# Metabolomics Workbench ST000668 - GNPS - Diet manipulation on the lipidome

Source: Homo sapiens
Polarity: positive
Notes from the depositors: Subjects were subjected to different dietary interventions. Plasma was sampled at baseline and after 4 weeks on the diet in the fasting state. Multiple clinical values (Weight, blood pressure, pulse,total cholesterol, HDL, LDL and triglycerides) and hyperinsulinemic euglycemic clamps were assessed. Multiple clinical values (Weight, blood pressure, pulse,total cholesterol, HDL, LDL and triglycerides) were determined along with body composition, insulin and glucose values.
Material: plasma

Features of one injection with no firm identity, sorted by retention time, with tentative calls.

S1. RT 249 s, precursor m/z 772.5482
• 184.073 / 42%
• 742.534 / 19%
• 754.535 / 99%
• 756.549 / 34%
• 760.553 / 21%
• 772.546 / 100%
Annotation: Tentatively the lipid PC 34:3;O (C42H78NO9P, [M+H]+). This ion alone may not settle the call. (p = 0.68).
Peaks:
184.073: C5H15NO4P+
742.534: C41H77NO8P+ (loss of CH2O)
754.535: C42H77NO8P+ (loss of H2O)
772.546: C42H79NO9P+ precursor

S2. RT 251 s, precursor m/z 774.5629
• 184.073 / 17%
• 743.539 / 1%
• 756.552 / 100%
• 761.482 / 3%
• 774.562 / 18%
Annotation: Tentatively the lipid PC 34:2;O (C42H80NO9P, [M+H]+). (p = 0.60).
Peaks:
184.073: C5H15NO4P+
756.552: C42H79NO8P+ (loss of H2O)
774.562: C42H81NO9P+ precursor

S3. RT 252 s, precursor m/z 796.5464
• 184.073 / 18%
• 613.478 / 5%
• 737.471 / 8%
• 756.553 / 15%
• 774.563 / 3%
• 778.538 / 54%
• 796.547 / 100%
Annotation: Ion formula probably C44H79NO9P+. (p = 0.58).
Peaks:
184.073: C5H15NO4P+
737.471: C41H70O9P+ (loss of C3H9N)
778.538: C44H77NO8P+ (loss of H2O)
796.547: C44H79NO9P+ precursor
